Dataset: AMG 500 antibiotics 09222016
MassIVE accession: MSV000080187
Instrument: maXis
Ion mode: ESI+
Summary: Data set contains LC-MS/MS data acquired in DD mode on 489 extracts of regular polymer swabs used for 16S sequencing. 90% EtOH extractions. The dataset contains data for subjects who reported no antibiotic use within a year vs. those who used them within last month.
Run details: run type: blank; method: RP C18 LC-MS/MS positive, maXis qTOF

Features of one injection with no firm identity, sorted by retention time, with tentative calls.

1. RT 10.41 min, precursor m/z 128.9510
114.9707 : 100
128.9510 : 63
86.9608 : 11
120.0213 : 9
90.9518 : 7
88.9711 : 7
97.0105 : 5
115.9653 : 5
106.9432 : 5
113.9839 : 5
Likely inorganic or metal-containing ion.

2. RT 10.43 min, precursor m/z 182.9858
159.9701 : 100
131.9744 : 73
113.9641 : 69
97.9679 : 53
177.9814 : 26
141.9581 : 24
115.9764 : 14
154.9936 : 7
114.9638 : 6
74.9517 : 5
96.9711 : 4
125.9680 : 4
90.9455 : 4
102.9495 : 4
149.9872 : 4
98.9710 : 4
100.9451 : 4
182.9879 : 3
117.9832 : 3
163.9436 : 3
Likely inorganic or metal-containing ion.

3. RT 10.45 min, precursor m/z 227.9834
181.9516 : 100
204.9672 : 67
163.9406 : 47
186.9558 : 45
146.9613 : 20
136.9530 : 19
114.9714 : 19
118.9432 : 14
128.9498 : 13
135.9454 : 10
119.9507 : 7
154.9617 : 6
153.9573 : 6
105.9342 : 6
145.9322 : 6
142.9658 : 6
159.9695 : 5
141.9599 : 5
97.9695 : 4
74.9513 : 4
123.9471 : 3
Likely inorganic or metal-containing ion.

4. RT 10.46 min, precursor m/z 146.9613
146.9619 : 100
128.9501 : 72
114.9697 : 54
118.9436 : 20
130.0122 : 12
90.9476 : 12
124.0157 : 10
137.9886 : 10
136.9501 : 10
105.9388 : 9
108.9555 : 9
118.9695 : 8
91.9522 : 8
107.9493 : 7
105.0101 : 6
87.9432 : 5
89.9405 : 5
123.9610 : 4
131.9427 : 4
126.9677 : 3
Likely inorganic or metal-containing ion.

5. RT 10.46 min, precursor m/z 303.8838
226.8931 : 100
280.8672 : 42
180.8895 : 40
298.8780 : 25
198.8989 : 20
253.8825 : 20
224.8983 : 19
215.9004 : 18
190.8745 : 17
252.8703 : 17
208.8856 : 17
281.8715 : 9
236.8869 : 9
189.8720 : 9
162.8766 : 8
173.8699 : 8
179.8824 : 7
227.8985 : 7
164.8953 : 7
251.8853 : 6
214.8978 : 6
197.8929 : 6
Likely inorganic or metal-containing ion.

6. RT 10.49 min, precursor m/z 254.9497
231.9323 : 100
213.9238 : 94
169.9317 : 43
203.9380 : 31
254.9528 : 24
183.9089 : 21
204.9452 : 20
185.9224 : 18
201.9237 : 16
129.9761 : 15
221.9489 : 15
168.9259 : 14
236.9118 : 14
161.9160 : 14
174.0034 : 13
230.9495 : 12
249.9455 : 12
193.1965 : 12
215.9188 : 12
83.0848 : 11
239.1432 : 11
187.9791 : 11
Ion formula probably C7H6Cl3N2O2+. A better scan would help confirm this. Some main peaks are unassigned, so the spectrum may be mixed.

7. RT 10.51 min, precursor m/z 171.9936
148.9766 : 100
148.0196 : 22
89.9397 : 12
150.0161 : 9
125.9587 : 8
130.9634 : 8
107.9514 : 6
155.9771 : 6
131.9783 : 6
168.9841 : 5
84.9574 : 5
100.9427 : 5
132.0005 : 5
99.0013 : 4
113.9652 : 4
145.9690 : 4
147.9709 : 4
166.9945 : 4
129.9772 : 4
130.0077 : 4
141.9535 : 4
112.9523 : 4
Likely inorganic or metal-containing ion.

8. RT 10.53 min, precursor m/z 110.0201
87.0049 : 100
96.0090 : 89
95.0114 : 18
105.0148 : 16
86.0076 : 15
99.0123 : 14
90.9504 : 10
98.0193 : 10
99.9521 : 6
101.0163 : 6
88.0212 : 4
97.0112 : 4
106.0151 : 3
Likely magnesium adduct ion: MgC2H4N3O+. A better scan would help confirm this.
